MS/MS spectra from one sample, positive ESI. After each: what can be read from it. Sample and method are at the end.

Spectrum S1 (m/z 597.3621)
180.103  100 [C10H14NO2+]
305.185  66 [C17H25N2O3+]
597.361  30 [C33H49N4O6+ precursor]
595.346  25
181.105  10
306.188  5
594.364  5
594.316  5
348.150  4
349.198  4
365.137  4
333.160  3
285.113  3
191.103  3
595.264  3
353.096  3
237.142  3
303.172  3
588.830  3
338.120  3
143.107  3
245.141  3
433.699  3
233.075  3
151.112  3
406.133  3
183.098  3
267.163  3
-> Tentatively Stercobilinogen, CCC1C(=O)NC(Cc2[nH]c(Cc3[nH]c(CC4NC(=O)C(C)C4CC)c(C)c3CCC(=O)O)c(CCC(=O)O)c2C)C1C (C33H48N4O6, [M+H]+). Likely class: Tetrapyrroles and derivatives. Estimated probability 0.69. Retention time: 281 s.
Chance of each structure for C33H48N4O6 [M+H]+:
- Stercobilinogen, CCC1C(=O)NC(Cc2[nH]c(Cc3[nH]c(CC4NC(=O)C(C)C4CC)c(C)c3CCC(=O)O)c(CCC(=O)O)c2C)C1C 69%
- not listed 31%

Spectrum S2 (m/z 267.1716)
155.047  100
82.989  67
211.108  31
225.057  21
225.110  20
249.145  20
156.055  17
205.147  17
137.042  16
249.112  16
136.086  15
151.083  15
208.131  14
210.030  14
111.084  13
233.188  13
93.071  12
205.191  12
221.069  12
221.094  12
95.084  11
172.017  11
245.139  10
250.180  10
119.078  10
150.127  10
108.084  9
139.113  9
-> Best ion formula, uncertain: C12H28O4P+. Retention time: 281 s.

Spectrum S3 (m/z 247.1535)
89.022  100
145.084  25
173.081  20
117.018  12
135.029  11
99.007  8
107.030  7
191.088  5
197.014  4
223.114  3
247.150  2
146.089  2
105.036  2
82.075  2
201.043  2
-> Composition C12H23O5+; not identified further. A better scan would help confirm this. Retention time: 282 s.

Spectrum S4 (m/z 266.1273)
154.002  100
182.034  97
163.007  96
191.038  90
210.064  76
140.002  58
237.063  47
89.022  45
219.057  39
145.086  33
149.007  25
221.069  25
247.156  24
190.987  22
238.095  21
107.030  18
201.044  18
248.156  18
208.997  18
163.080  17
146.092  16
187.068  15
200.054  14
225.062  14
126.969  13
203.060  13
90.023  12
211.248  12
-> Mass differences fit C2H4 to 238.095, C2H7N to 221.069, C4H8 to 210.064. By mass alone: 145.086 C7H13O3+, 89.022 C3H5O3+. Retention time: 283 s.

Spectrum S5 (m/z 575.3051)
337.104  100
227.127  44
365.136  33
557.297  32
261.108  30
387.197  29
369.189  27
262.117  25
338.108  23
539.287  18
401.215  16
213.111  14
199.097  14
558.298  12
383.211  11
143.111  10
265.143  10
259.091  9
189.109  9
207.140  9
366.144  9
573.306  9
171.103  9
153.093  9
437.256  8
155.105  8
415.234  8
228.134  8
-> Best ion formula, uncertain: C28H47O12+. A better scan would help confirm this. Much of the strong signal is not assigned to this ion. Retention time: 284 s.

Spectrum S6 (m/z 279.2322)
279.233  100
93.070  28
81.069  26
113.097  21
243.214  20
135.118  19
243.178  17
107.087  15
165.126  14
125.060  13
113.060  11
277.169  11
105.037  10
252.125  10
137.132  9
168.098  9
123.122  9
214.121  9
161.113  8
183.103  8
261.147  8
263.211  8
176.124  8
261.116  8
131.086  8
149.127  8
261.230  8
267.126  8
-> Composition C18H31O2+; not identified further. Retention time: 284 s.

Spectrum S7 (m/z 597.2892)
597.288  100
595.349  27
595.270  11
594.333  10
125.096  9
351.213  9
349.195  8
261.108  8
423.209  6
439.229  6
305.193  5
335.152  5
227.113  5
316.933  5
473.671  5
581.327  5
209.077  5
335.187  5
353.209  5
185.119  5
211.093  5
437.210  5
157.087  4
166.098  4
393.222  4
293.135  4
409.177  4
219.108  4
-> Best ion formula, uncertain: C28H46NaO12+. Another ion of the same compound would help confirm this. Retention time: 285 s.

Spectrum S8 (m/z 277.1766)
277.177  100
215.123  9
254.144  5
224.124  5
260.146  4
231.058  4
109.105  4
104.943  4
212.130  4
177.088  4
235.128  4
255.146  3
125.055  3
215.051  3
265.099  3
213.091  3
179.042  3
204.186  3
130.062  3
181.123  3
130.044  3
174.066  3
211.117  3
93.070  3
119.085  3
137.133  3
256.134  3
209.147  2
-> Best ion formula, uncertain: C15H26NaO3+. A better scan would help confirm this. Retention time: 285 s.

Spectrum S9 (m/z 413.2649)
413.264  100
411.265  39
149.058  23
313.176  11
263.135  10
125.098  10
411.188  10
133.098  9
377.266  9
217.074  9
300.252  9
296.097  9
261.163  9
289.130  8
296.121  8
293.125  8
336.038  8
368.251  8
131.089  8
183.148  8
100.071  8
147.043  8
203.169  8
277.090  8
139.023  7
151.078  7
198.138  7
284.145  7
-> Best ion formula, uncertain: C24H38NaO4+. A better scan would help confirm this. Retention time: 286 s.

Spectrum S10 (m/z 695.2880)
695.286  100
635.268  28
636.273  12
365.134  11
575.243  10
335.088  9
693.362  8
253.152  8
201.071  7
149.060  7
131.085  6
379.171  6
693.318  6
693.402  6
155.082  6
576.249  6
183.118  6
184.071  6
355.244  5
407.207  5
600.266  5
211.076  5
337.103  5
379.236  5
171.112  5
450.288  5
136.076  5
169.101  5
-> Mass differences fit C2H4O2 to 635.268. By mass alone: 169.101 C13H13+, 131.085 C10H11+. Retention time: 286 s.

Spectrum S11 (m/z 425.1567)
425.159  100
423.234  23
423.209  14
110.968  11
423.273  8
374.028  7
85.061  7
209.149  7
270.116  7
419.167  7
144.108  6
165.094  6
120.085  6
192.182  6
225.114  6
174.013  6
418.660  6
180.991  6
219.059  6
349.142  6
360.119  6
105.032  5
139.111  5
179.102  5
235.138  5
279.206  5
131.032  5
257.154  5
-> Best ion formula, uncertain: C22H26NaO7+. A better scan would help confirm this. Retention time: 286 s.

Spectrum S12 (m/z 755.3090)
755.310  100 [C34H52NaO17+ precursor]
695.288  14 [C32H48NaO15+ loss of C2H4O2]
635.274  9
696.280  6
575.245  4 [C28H40NaO11+]
195.115  4 [C15H15+]
181.100  4 [C14H13+]
752.363  3
515.232  3
253.161  3
636.281  3
365.195  3 [C20H29O6+]
753.304  3
209.130  3
753.481  2
131.085  2 [C10H11+]
576.258  2
366.140  2 [C29H18+•]
395.186  2 [C24H27O5+]
753.453  2
169.098  2
254.165  2 [C16H23NaO+•]
428.269  2
441.222  2 [C24H34NaO6+]
121.063  2
396.184  2
631.973  2
365.130  2
-> Best ion formula, uncertain: C34H52NaO17+. A better scan would help confirm this. Estimated probability 0.85. Retention time: 287 s.

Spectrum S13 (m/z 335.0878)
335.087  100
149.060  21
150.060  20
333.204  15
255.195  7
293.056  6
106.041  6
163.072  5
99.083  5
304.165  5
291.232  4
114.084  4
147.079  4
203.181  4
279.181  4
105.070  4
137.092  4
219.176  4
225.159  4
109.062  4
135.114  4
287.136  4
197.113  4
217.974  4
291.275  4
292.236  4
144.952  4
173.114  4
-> Composition C18H16NaO5+; not identified further. Another ion of the same compound would help confirm this. Retention time: 287 s.

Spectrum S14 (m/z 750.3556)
695.294  100
313.181  95 [C20H25O3+]
253.159  84 [C18H21O+]
575.254  58 [C23H43O16+]
635.269  55 [C32H43O13+]
553.261  42 [C28H41O11+]
750.360  42 [C34H56NO17+ precursor]
455.210  40 [C19H35O12+]
195.118  38
613.291  37 [C26H47NO15+•]
131.085  35 [C10H11+]
515.229  30
95.047  29
254.163  26
673.285  26
673.333  25 [C32H51NO14+•]
277.150  24
455.259  24
271.170  24 [C18H23O2+]
493.236  23
235.150  22
433.229  22 [C17H37O12+]
454.191  22 [C18H32NO12+]
211.147  21 [C16H19+]
674.312  21 [C32H50O15+•]
695.903  21
748.417  21
171.114  20
-> Best ion formula, uncertain: C34H56NO17+. Another ion of the same compound would help confirm this. Estimated probability 0.73. Retention time: 288 s.

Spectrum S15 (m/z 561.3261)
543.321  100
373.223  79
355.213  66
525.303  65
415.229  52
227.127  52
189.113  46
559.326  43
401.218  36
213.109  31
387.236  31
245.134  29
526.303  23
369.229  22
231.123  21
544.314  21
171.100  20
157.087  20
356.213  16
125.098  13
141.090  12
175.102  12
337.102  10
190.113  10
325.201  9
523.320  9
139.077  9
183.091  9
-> Composition C28H49O11+; not identified further. A better scan would help confirm this. Retention time: 290 s.

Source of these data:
Sample origin: Homo sapiens
MS platform: maXis
Preparation in this study: Fecal extraction by standard SOP; Dionex UHPLC with Kinetex C18 column (50x2.1 mm), water/acetonitrile with 0.1% formic acid gradient, 13 min; Bruker maXis Impact HD qTOF, m/z 80-2000, data-dependent MS/MS.
Material: feces
Title: Danone fermentation study
Tags: fecal, fermentation, fermented foods
Repository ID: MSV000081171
